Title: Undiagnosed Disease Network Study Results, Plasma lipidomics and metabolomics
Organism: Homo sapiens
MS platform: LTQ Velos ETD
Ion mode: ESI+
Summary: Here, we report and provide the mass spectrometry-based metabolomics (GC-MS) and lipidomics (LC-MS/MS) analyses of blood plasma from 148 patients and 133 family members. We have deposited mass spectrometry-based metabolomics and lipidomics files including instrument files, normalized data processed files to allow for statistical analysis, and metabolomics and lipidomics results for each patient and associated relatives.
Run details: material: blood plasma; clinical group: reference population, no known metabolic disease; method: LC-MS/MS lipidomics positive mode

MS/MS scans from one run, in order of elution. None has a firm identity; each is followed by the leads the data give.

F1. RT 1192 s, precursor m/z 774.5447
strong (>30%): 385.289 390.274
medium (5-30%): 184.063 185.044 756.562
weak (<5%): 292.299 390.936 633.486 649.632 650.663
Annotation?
Tentative composition C45H77NO7P+. This scan alone may not settle the call.

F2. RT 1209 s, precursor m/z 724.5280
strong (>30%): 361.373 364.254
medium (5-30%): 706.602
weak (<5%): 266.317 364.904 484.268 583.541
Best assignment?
Tentative composition C41H75NO7P+. Likely class: Glycerophospholipids. (p = 0.81)

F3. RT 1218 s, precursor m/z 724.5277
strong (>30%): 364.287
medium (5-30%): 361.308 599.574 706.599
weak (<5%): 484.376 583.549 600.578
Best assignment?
Tentative composition C41H75NO7P+. This scan alone may not settle the call. (p = 0.74)

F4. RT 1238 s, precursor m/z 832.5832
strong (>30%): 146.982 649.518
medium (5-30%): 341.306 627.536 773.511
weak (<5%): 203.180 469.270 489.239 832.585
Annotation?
Losses from the precursor: C3H9N to 773.511. Peaks explained: 773.511 C43H75NaO8P+, 627.536 C41H71O4+, 146.982 C2H5NaO4P+. Tentatively the lipid PC 38:4 (C46H84NO8P, [M+Na]+). (p = 0.50)

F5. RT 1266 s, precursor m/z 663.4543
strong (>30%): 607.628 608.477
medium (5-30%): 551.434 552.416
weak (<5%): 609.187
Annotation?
Ion formula C42H64O4P+; adduct and structure open. This scan alone may not settle the call.

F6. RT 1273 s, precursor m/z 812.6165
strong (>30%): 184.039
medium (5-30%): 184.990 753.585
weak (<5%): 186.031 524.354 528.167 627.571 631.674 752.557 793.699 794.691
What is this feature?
Likely the lipid PC 38:3 (C46H86NO8P, [M+H]+). This scan alone may not settle the call. (p = 0.73)

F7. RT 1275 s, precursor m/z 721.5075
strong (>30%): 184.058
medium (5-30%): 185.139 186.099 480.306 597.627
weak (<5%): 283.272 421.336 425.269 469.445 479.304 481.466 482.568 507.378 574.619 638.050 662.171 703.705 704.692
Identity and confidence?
Tentative composition C38H73O12+. This scan alone may not settle the call. (p = 0.62)

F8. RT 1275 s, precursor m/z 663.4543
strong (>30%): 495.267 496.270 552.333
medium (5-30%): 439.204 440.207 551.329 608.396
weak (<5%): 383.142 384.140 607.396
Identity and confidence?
Ion formula C42H64O4P+; adduct and structure open. This scan alone may not settle the call.

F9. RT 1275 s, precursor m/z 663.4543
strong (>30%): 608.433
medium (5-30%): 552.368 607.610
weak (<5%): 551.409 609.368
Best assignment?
Ion formula C42H64O4P+; adduct and structure open. This scan alone may not settle the call.

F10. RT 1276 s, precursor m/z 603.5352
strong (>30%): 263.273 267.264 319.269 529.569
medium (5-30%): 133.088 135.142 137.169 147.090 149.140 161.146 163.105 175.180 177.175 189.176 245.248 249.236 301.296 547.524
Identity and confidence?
Fragments: 263.273 C19H35+, 245.248 C15H33O2+. Tentative composition C39H71O4+.

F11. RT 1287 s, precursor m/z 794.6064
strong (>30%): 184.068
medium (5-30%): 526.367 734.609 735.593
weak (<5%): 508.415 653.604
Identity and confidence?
Tentative composition C46H85NO7P+. This scan alone may not settle the call. Some main peaks are unassigned, so the spectrum may be mixed.

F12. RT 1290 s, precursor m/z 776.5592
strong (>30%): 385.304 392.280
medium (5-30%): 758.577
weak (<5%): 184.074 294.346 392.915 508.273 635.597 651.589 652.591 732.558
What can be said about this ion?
Tentatively the lipid PE 40:5 (C45H80NO8P, [M+H-H2O]+). (p = 0.58)

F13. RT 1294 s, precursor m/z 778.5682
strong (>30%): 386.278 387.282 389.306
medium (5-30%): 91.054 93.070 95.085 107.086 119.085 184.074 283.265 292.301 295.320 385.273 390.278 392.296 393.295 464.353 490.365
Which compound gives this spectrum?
Tentative composition C45H79NO7P+. What was isolated is the M+2 isotope of that ion. (p = 0.50)

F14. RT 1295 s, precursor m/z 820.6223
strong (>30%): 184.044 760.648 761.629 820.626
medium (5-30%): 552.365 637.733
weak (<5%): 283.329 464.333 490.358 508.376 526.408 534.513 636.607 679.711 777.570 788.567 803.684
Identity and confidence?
Tentative composition C48H87NO7P+.

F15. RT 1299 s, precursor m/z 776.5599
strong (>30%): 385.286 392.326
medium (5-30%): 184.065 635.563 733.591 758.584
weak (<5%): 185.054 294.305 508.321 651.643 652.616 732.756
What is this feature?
Tentative composition C45H79NO7P+. This scan alone may not settle the call.

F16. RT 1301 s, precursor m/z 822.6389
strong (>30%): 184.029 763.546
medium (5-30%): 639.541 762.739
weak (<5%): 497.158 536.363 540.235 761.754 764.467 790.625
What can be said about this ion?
Tentatively the lipid PC O-40:5 (C48H88NO7P, [M+H]+). This scan alone may not settle the call. (p = 0.52)

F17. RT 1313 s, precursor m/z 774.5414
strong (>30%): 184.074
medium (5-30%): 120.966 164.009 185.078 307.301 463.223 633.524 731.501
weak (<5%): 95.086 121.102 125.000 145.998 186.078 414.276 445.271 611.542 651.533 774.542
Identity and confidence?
Losses from the precursor: C2H8NO4P to 633.524. Tentative composition C43H78NNaO7P+. This scan alone may not settle the call. (p = 0.76)

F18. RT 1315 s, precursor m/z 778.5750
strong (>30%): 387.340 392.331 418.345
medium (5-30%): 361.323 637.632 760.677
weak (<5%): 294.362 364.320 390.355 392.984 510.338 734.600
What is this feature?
Ion formula C45H81NO7P+; adduct and structure open. Likely class: Glycerophospholipids. This scan alone may not settle the call. (p = 0.96)

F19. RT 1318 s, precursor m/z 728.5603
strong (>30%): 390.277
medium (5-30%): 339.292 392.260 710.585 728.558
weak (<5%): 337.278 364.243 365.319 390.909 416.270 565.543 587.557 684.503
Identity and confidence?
Tentatively the lipid PE O-36:3 (C41H78NO7P, [M+H]+). (p = 0.53)

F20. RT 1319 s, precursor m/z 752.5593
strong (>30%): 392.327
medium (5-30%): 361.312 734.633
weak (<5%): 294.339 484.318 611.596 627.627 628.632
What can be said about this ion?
Ion formula C43H79NO7P+; adduct and structure open. This scan alone may not settle the call.

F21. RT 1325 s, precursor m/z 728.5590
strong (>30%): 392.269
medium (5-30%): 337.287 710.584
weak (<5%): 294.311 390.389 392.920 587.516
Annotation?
Tentative composition C41H79NO7P+. This scan alone may not settle the call. (p = 0.81)

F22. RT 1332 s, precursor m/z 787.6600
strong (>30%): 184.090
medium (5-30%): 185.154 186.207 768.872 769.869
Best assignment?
Tentative composition C45H90N2O6P+. What was isolated is the M+2 isotope of that ion.

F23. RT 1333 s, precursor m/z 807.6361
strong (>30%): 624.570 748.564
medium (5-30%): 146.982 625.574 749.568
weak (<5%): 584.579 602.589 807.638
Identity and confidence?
Losses from the precursor: C3H9N to 748.564. Fragments: 748.564 C42H80NNaO6P+, 146.982 C2H5NaO4P+. Tentatively the lipid SM 40:2;O2 (C45H89N2O6P, [M+Na]+). (p = 0.50)

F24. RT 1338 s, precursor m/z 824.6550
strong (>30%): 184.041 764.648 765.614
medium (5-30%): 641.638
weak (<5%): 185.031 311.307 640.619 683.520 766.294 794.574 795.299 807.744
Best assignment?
Tentatively the lipid PC 40:2 (C48H92NO8P, [M+H-H2O]+). This scan alone may not settle the call. (p = 0.65)

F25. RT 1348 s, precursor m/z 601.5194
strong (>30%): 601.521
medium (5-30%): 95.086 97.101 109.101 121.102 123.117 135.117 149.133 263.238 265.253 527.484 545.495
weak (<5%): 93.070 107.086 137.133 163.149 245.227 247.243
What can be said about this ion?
Assigned ions: 545.495 C36H65O3+, 263.238 C18H31O+, 135.117 C10H15+, 121.102 C9H13+, 109.101 C8H13+, 95.086 C7H11+. Tentative composition C39H69O4+. (p = 0.85)
